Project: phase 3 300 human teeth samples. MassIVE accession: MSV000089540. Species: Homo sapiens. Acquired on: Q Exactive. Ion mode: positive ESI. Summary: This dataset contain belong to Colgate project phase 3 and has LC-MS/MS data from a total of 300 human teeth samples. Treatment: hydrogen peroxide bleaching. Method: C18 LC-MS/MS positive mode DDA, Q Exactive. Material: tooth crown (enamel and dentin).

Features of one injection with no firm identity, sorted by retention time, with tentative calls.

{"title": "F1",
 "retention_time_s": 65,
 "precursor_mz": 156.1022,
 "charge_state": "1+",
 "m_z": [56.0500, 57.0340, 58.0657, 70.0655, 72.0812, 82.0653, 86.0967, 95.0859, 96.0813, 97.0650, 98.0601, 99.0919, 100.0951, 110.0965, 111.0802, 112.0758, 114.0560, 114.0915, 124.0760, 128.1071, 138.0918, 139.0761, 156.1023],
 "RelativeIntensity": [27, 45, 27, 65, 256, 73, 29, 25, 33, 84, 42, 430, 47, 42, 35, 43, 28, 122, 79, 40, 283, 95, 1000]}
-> Ion C8H14NO2+, likely [M+H]+ of C8H13NO2; structure open. Estimated probability 0.87.
Annotated peaks: 156.1023 C8H14NO2+ (precursor); 139.0761 C8H11O2+ (loss of NH3); 138.0918 C8H12NO+ (loss of H2O); 128.1071 C7H14NO+ (loss of CO); 124.0760 C7H10NO+ (loss of CH4O); 114.0915 C6H12NO+ (loss of C2H2O); 114.0560 C5H8NO2+ (loss of C3H6); 112.0758 C6H10NO+ (loss of C2H4O); 111.0802 C7H11O+ (loss of CH3NO); 110.0965 C7H12N+ (loss of CH2O2); 98.0601 C5H8NO+ (loss of C3H6O); 97.0650 C6H9O+ (loss of C2H5NO); 96.0813 C6H10N+ (loss of C2H4O2); 95.0859 C7H11+ (loss of CH3NO2); 86.0967 C5H12N+ (loss of C3H2O2); 82.0653 C5H8N+ (loss of C3H6O2); 72.0812 C4H10N+ (loss of C4H4O2); 70.0655 C4H8N+ (loss of C4H6O2); 58.0657 C3H8N+ (loss of C5H6O2); 57.0340 C3H5O+ (loss of C5H9NO); 56.0500 C3H6N+

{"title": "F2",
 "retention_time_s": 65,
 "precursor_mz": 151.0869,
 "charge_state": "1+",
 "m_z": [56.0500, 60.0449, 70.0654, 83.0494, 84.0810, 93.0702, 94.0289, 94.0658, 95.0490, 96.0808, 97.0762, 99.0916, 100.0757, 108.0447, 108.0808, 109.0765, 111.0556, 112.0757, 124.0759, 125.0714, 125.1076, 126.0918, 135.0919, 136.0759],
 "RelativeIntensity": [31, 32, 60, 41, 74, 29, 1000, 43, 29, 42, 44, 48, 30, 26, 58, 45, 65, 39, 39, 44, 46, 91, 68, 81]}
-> Ion C8H11N2O+, likely [M+H]+ of C8H10N2O; structure open. Estimated probability 0.78.
Annotated peaks: 125.0714 C6H9N2O+ (loss of C2H2); 111.0556 C5H7N2O+ (loss of C3H4); 109.0765 C6H9N2+ (loss of C2H2O); 108.0808 C7H10N+ (loss of HNCO); 97.0762 C5H9N2+ (loss of C3H2O); 96.0808 C6H10N+ (loss of C2HNO); 94.0658 C6H8N+ (loss of C2H3NO); 94.0289 C5H4NO+ (loss of C3H7N); 84.0810 C5H10N+ (loss of C3HNO); 83.0494 C5H7O+ (loss of C3H4N2); 70.0654 C4H8N+ (loss of C4H3NO)

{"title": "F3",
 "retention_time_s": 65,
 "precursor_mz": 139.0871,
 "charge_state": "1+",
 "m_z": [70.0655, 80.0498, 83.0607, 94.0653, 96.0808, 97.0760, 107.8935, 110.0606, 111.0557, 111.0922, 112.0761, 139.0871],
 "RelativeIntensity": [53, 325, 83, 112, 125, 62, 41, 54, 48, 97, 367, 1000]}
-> Ion C7H11N2O+, likely [M+H]+ of C7H10N2O; structure open. Estimated probability 0.73.
Annotated peaks: 139.0871 C7H11N2O+ (precursor); 112.0761 C6H10NO+ (loss of HCN); 111.0922 C6H11N2+ (loss of CO); 111.0557 C5H7N2O+ (loss of C2H4); 110.0606 C6H8NO+ (loss of CH3N); 97.0760 C5H9N2+ (loss of C2H2O); 96.0808 C6H10N+ (loss of HNCO); 94.0653 C6H8N+ (loss of CH3NO); 83.0607 C4H7N2+ (loss of C3H4O); 80.0498 C5H6N+ (loss of C2H5NO); 70.0655 C4H8N+ (loss of C3H3NO)

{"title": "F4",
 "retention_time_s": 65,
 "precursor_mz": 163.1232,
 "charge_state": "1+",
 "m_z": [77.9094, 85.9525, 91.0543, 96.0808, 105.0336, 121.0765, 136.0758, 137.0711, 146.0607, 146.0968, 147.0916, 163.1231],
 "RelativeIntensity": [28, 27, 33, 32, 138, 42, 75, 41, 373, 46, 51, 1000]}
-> Ion formula C10H15N2+; adduct and structure open.

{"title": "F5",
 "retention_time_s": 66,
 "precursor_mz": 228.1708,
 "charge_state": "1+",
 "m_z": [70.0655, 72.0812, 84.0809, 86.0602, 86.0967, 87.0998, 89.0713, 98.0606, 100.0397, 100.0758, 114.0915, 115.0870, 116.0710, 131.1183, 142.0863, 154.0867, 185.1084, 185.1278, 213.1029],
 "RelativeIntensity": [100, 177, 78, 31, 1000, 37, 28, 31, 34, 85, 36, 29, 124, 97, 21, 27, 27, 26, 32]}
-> Ion formula C11H22N3O2+; adduct and structure open. A better scan would help confirm this. Estimated probability 0.95.
Annotated peaks: 131.1183 C6H15N2O+ (loss of C5H7NO); 116.0710 C5H10NO2+; 100.0758 C5H10NO+; 86.0967 C5H12N+; 84.0809 C5H10N+; 72.0812 C4H10N+; 70.0655 C4H8N+

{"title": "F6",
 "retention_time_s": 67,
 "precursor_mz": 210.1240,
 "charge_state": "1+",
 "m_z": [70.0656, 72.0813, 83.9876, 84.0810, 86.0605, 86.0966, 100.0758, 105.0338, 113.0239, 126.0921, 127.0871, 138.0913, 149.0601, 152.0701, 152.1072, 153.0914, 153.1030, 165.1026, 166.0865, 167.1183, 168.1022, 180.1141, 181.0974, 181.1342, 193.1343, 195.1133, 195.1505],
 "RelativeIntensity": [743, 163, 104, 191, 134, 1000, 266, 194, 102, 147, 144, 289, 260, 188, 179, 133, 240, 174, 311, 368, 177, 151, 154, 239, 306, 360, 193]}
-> Ion formula probably C10H16N3O2+. Estimated probability 0.84.
Annotated peaks: 181.0974 C9H13N2O2+ (loss of CH3N); 180.1141 C9H14N3O+ (loss of CH2O); 168.1022 C9H14NO2+ (loss of CH2N2); 167.1183 C9H15N2O+ (loss of HNCO); 166.0865 C9H12NO2+ (loss of CH4N2); 165.1026 C9H13N2O+ (loss of CH3NO); 153.1030 C8H13N2O+ (loss of C2H3NO); 153.0914 C9H13O2+ (loss of CH3N3); 152.1072 C9H14NO+ (loss of CH2N2O); 152.0701 C8H10NO2+ (loss of C2H6N2); 149.0601 C9H9O2+ (loss of CH7N3); 138.0913 C8H12NO+ (loss of C2H4N2O); 127.0871 C6H11N2O+ (loss of C4H5NO); 126.0921 C7H12NO+ (loss of C3H4N2O); 105.0338 C7H5O+; 100.0758 C5H10NO+; 86.0966 C5H12N+; 86.0605 C4H8NO+; 84.0810 C5H10N+; 72.0813 C4H10N+; 70.0656 C4H8N+

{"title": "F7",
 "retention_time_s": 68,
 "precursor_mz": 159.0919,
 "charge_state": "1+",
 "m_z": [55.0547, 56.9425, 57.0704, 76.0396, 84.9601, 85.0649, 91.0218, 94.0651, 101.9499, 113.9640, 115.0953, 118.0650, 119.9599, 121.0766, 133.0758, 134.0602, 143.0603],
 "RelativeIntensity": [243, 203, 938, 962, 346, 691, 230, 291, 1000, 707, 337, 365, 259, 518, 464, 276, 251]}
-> Ion formula probably C10H11N2+. Some main peaks are unassigned, so the spectrum may be mixed.

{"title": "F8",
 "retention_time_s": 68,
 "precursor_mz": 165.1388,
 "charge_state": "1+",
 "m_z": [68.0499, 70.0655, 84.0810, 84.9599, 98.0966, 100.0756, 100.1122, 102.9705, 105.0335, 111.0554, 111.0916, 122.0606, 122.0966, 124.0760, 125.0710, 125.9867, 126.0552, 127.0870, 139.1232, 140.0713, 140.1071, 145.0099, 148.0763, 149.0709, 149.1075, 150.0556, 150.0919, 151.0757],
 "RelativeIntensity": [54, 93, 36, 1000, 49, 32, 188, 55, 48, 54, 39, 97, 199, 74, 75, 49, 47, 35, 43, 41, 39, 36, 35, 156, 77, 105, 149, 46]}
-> Ion formula C10H17N2+; adduct and structure open. A better scan would help confirm this. Some main peaks are unassigned, so the spectrum may be mixed.

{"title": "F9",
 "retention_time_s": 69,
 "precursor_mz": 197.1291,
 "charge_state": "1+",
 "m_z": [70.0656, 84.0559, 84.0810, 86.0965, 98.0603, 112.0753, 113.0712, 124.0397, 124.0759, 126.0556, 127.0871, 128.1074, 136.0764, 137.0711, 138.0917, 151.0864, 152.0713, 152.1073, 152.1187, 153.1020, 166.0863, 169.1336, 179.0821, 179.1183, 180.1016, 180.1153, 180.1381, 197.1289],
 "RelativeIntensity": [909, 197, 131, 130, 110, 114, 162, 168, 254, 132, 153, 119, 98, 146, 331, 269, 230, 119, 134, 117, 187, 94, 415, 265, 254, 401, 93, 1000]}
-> Ion formula probably C10H17N2O2+. Estimated probability 0.57.
Annotated peaks: 197.1289 C10H17N2O2+ (precursor); 180.1016 C10H14NO2+ (loss of NH3); 179.1183 C10H15N2O+ (loss of H2O); 169.1336 C9H17N2O+ (loss of CO); 166.0863 C9H12NO2+ (loss of CH5N); 153.1020 C8H13N2O+ (loss of C2H4O); 152.1073 C9H14NO+ (loss of CH3NO); 152.0713 C8H10NO2+ (loss of C2H7N); 151.0864 C8H11N2O+ (loss of C2H6O); 138.0917 C8H12NO+ (loss of C2H5NO); 137.0711 C7H9N2O+ (loss of C3H8O); 136.0764 C8H10NO+ (loss of C2H7NO); 128.1074 C7H14NO+ (loss of C3H3NO); 127.0871 C6H11N2O+ (loss of C4H6O); 126.0556 C6H8NO2+ (loss of C4H9N); 124.0759 C7H10NO+ (loss of C3H7NO); 124.0397 C6H6NO2+ (loss of C4H11N); 113.0712 C5H9N2O+ (loss of C5H8O); 112.0753 C6H10NO+ (loss of C4H7NO); 98.0603 C5H8NO+ (loss of C5H9NO); 86.0965 C5H12N+; 84.0810 C5H10N+; 70.0656 C4H8N+

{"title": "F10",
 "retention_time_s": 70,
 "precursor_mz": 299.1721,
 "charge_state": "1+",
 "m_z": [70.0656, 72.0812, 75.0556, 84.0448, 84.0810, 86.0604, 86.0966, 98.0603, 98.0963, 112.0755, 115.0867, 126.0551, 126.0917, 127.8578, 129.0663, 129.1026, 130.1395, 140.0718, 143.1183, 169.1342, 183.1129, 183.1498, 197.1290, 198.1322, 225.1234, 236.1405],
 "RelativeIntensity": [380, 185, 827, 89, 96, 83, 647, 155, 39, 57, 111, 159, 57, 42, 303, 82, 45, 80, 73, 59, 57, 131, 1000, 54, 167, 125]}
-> Ion C13H23N4O4+, likely [M+H]+ of C13H22N4O4; structure open. Estimated probability 0.85.
Annotated peaks: 236.1405 C12H18N3O2+ (loss of CH5NO2); 225.1234 C11H17N2O3+ (loss of C2H6N2O); 197.1290 C10H17N2O2+; 183.1498 C10H19N2O+; 183.1129 C9H15N2O2+; 169.1342 C9H17N2O+; 143.1183 C7H15N2O+; 140.0718 C7H10NO2+; 129.1026 C6H13N2O+; 129.0663 C5H9N2O2+; 126.0917 C7H12NO+; 126.0551 C6H8NO2+; 115.0867 C5H11N2O+; 112.0755 C6H10NO+; 98.0603 C5H8NO+; 86.0966 C5H12N+; 86.0604 C4H8NO+; 84.0810 C5H10N+; 84.0448 C4H6NO+; 75.0556 C2H7N2O+; 72.0812 C4H10N+; 70.0656 C4H8N+

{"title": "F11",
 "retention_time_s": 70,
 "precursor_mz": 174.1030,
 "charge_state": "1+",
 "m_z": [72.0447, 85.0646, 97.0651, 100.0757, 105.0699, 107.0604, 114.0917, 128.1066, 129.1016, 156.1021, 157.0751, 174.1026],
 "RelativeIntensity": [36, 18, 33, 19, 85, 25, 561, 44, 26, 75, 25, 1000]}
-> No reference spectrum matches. No confident formula. By mass alone: 105.0699 C8H9+, 97.0651 C6H9O+.

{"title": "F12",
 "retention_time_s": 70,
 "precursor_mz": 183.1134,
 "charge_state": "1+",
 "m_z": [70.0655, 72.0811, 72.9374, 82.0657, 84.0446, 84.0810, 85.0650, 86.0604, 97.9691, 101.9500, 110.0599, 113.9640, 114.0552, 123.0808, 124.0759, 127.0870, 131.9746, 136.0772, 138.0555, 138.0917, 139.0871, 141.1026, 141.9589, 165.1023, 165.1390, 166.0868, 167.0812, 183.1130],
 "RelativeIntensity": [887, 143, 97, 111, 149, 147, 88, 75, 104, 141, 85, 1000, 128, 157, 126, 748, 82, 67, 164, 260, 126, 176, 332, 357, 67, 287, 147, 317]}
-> Ion formula probably C9H15N2O2+. A better scan would help confirm this. Estimated probability 0.87.
Annotated peaks: 183.1130 C9H15N2O2+ (precursor); 167.0812 C8H11N2O2+ (loss of CH4); 166.0868 C9H12NO2+ (loss of NH3); 165.1023 C9H13N2O+ (loss of H2O); 141.1026 C7H13N2O+ (loss of C2H2O); 139.0871 C7H11N2O+ (loss of C2H4O); 138.0917 C8H12NO+ (loss of CH3NO); 138.0555 C7H8NO2+ (loss of C2H7N); 127.0870 C6H11N2O+ (loss of C3H4O); 124.0759 C7H10NO+ (loss of C2H5NO); 123.0808 C8H11O+ (loss of CH4N2O); 114.0552 C5H8NO2+ (loss of C4H7N); 110.0599 C6H8NO+ (loss of C3H7NO); 86.0604 C4H8NO+ (loss of C5H7NO); 85.0650 C5H9O+ (loss of C4H6N2O); 84.0810 C5H10N+ (loss of C4H5NO2); 84.0446 C4H6NO+ (loss of C5H9NO); 82.0657 C5H8N+; 72.0811 C4H10N+; 70.0655 C4H8N+

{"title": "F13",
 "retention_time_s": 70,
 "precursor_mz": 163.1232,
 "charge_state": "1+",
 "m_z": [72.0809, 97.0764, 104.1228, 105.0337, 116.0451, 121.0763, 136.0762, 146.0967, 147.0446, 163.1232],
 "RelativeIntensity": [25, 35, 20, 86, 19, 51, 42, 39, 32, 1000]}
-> Ion formula probably C10H15N2+.

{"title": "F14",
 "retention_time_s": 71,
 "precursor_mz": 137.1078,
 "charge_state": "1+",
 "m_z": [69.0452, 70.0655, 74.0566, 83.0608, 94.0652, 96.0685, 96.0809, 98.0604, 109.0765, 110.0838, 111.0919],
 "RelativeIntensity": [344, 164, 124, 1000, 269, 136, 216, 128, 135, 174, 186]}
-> Ion formula probably C8H13N2+. Estimated probability 0.77.
Annotated peaks: 111.0919 C6H11N2+ (loss of C2H2); 109.0765 C6H9N2+ (loss of C2H4); 96.0809 C6H10N+ (loss of C2H3N); 94.0652 C6H8N+ (loss of C2H5N); 83.0608 C4H7N2+ (loss of C4H6); 70.0655 C4H8N+ (loss of C4H5N); 69.0452 C3H5N2+ (loss of C5H8)

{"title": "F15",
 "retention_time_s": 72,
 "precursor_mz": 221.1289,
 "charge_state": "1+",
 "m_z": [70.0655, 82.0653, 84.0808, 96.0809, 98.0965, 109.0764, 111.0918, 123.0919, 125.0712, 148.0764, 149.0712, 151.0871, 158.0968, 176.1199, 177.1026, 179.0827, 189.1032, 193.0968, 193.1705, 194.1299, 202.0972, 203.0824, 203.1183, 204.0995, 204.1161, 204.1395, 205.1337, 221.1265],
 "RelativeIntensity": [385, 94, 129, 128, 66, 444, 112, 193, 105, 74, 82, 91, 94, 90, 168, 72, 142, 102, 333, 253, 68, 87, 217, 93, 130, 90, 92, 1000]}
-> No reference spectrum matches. No confident formula. Neutral losses: H2O to 203.1183, C2H4 to 193.0968, CH4O to 189.1032, C3H6 to 179.0827. By mass alone: 158.0968 C11H12N+, 151.0871 C8H11N2O+, 125.0712 C6H9N2O+, 123.0919 C7H11N2+, 111.0918 C6H11N2+, 109.0764 C6H9N2+, 98.0965 C6H12N+, 96.0809 C6H10N+, 84.0808 C5H10N+, 82.0653 C5H8N+, 70.0655 C4H8N+. Often a marker: 84.0808 (lysine or pipecolate immonium), 70.0655 (proline immonium); isomers are possible.

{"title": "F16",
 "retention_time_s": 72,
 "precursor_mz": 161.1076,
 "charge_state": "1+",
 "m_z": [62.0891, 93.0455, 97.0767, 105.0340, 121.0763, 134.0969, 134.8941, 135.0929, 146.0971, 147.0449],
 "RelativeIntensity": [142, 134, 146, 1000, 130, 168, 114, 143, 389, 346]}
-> Ion formula probably C10H13N2+. Some main peaks are unassigned, so the spectrum may be mixed.

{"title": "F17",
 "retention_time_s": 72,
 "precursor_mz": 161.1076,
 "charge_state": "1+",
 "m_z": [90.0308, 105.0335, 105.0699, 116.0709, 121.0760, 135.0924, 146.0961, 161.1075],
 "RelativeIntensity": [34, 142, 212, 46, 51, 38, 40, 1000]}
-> Ion formula probably C10H13N2+. Estimated probability 0.62.
Annotated peaks: 161.1075 C10H13N2+ (precursor); 135.0924 C8H11N2+ (loss of C2H2); 121.0760 C7H9N2+ (loss of C3H4); 105.0699 C8H9+ (loss of C2H4N2)

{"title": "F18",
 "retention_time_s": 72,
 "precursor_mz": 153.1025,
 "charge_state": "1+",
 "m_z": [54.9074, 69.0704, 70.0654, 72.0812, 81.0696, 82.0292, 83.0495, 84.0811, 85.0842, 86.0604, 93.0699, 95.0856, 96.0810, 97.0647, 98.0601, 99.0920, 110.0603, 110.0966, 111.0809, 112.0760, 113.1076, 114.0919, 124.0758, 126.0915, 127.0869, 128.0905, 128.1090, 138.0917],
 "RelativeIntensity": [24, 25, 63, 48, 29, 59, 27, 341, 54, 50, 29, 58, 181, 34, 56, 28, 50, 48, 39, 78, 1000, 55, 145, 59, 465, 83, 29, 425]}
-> Ion formula probably C8H13N2O+. Estimated probability 0.71.
Annotated peaks: 127.0869 C6H11N2O+ (loss of C2H2); 126.0915 C7H12NO+ (loss of HCN); 124.0758 C7H10NO+ (loss of CH3N); 114.0919 C6H12NO+ (loss of C2HN); 112.0760 C6H10NO+ (loss of C2H3N); 110.0966 C7H12N+ (loss of HNCO); 110.0603 C6H8NO+ (loss of C2H5N); 98.0601 C5H8NO+ (loss of C3H5N); 96.0810 C6H10N+ (loss of C2H3NO); 95.0856 C7H11+ (loss of CH2N2O); 86.0604 C4H8NO+ (loss of C4H5N); 84.0811 C5H10N+ (loss of C3H3NO); 82.0292 C4H4NO+ (loss of C4H9N); 72.0812 C4H10N+ (loss of C4H3NO); 70.0654 C4H8N+ (loss of C4H5NO)

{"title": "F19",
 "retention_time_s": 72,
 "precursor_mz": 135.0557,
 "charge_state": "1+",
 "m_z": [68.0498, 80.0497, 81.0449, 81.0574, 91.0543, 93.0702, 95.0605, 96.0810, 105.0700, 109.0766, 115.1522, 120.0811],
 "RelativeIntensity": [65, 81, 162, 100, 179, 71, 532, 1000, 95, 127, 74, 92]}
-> Ion formula C7H7N2O+; adduct and structure open. A better scan would help confirm this. Some main peaks are unassigned, so the spectrum may be mixed.
